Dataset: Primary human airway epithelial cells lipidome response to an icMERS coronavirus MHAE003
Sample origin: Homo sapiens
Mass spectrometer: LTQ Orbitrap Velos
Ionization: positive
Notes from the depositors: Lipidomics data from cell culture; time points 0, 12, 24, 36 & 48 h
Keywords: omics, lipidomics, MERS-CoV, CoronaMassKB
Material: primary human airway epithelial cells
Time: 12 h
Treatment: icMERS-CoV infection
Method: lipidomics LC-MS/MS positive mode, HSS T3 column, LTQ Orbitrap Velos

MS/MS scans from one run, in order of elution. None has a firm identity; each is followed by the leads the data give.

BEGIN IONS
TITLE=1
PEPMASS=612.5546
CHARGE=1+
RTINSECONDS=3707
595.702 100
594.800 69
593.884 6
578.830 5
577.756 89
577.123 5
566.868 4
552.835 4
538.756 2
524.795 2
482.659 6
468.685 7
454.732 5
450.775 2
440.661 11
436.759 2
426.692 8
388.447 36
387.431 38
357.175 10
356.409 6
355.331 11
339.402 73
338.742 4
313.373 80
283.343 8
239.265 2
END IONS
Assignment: Best ion formula, uncertain: C37H74NO5+. Some main peaks are unassigned, so the spectrum may be mixed.

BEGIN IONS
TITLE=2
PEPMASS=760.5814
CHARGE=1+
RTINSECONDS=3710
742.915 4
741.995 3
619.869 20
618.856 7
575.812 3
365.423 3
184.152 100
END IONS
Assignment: Best ion formula, uncertain: C42H83NO8P+. This scan alone may not settle the call. Some main peaks are unassigned, so the spectrum may be mixed.

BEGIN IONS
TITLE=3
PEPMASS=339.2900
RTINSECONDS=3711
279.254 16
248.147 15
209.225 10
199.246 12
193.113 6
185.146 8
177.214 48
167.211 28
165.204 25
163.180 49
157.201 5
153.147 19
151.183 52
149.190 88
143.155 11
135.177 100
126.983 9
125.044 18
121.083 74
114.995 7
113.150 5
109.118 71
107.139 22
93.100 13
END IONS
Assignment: Best ion formula, uncertain: C21H39O3+. This scan alone may not settle the call. Some main peaks are unassigned, so the spectrum may be mixed.

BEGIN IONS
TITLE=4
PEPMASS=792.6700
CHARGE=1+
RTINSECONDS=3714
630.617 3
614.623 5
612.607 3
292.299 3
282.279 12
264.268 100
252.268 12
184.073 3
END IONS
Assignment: Likely the lipid HexCer 42:2;O2 (C48H91NO8, [M+H-H2O]+).
Fragment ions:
  614.623 = C42H80NO+
  282.279 = C18H36NO+
  264.268 = C18H34N+
  252.268 = C17H34N+

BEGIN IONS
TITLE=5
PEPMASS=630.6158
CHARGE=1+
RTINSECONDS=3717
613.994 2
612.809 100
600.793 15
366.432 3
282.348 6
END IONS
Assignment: The ion is C42H80NO2+. This scan alone may not settle the call. Some main peaks are unassigned, so the spectrum may be mixed.

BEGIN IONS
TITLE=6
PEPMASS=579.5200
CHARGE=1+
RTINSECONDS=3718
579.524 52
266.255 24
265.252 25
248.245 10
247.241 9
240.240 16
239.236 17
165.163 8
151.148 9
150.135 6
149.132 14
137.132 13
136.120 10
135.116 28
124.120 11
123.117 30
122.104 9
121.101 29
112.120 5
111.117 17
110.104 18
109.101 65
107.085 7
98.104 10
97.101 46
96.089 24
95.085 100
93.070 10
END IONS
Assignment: Fragments with one fitting formula: 165.163 C12H21+, 151.148 C11H19+, 149.132 C11H17+, 137.132 C10H17+, 135.116 C10H15+, 123.117 C9H15+, 121.101 C9H13+, 111.117 C8H15+, 109.101 C8H13+, 107.085 C8H11+, 97.101 C7H13+, 95.085 C7H11+, 93.070 C7H9+.

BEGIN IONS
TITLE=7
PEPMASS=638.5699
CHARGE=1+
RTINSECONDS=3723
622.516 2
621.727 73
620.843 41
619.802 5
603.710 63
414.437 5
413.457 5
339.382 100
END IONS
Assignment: The ion is C39H76NO5+. This scan alone may not settle the call. Some main peaks are unassigned, so the spectrum may be mixed.

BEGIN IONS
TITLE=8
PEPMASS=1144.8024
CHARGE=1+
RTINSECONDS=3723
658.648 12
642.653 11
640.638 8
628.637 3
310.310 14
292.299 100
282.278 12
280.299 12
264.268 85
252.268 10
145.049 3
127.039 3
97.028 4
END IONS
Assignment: Best ion formula, uncertain: C62H114NO17+.
Fragment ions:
  658.648 = C44H84NO2+
  642.653 = C44H84NO+
  640.638 = C44H82NO+
  310.310 = C20H40NO+
  292.299 = C20H38N+
  282.278 = C18H36NO+
  280.299 = C19H38N+
  264.268 = C18H34N+
  252.268 = C17H34N+
  97.028 = C5H5O2+

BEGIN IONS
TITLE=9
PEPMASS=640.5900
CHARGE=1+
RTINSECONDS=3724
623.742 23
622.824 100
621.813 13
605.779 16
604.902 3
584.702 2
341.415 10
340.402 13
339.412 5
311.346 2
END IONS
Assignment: The ion is C39H78NO5+. This scan alone may not settle the call. Some main peaks are unassigned, so the spectrum may be mixed.

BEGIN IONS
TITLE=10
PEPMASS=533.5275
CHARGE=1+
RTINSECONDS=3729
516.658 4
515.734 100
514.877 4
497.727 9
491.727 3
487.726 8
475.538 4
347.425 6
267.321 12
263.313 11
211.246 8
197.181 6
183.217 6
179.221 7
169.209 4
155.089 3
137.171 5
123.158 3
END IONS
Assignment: The ion is C36H69O2+. This scan alone may not settle the call. Some main peaks are unassigned, so the spectrum may be mixed.

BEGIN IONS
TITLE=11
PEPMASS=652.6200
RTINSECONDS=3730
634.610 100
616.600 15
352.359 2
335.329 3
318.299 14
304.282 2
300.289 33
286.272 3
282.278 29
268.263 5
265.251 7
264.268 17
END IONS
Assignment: A weak lead: Cer 41:1;O3, C41H81NO4, [M+H]+.
Fragment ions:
  634.610 = C41H80NO3+ (H2O lost)
  616.600 = C41H78NO2+ (2 H2O lost)
  318.299 = C18H40NO3+
  300.289 = C18H38NO2+
  282.278 = C18H36NO+
  268.263 = C17H34NO+
  265.251 = C18H33O+
  264.268 = C18H34N+

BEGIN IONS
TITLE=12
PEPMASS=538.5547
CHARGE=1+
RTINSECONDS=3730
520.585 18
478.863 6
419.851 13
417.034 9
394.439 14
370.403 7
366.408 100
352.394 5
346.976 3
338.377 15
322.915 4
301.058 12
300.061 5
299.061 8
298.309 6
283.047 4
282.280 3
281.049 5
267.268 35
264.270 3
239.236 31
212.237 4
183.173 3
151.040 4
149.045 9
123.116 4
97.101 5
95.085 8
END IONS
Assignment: Likely formula C35H71NO2 ([M+H]+, ion C35H72NO2+).
Fragment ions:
  394.439 = C27H56N+
  370.403 = C24H52NO+
  366.408 = C25H52N+
  352.394 = C24H50N+
  338.377 = C23H48N+
  298.309 = C19H40NO+
  267.268 = C18H35O+
  239.236 = C16H31O+
  212.237 = C14H30N+
  97.101 = C7H13+
  95.085 = C7H11+

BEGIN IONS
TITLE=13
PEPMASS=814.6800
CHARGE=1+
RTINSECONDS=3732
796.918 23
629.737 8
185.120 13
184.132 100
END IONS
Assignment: A weak lead: SM 41:3;O2, C46H89N2O6P, [M+NH4]+. This scan alone may not settle the call.
Fragment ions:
  184.132 = C10H18NO2+

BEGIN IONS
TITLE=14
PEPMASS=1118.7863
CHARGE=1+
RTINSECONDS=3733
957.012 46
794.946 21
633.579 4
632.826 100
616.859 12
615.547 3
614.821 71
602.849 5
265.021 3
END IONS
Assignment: The ion is C60H112NO17+. This scan alone may not settle the call. Some main peaks are unassigned, so the spectrum may be mixed.

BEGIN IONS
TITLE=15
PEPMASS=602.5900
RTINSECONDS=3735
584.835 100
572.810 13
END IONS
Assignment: Likely inorganic or metal-containing ion. This scan alone may not settle the call.

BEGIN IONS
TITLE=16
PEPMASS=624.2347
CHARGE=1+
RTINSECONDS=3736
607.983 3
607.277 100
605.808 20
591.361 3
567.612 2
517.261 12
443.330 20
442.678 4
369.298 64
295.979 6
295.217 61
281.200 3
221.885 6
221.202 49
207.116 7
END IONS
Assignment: Likely siloxane background ion. This scan alone may not settle the call.

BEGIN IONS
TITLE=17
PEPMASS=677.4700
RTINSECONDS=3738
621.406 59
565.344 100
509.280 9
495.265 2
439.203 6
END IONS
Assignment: Best ion formula, uncertain: C43H66O4P+.
Fragment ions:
  621.406 = C39H58O4P+ (C4H8 lost)
  565.344 = C35H50O4P+
  509.280 = C31H42O4P+
  439.203 = C26H32O4P+

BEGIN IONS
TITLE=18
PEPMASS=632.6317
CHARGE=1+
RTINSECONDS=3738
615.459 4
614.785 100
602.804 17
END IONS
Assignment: The ion is C42H82NO2+. This scan alone may not settle the call. Some main peaks are unassigned, so the spectrum may be mixed.

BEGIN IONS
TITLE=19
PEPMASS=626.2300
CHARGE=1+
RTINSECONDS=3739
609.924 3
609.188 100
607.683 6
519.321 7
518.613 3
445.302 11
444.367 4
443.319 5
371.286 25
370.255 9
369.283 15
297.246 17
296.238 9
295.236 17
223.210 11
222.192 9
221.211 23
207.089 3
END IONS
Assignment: Likely siloxane background ion. This scan alone may not settle the call.
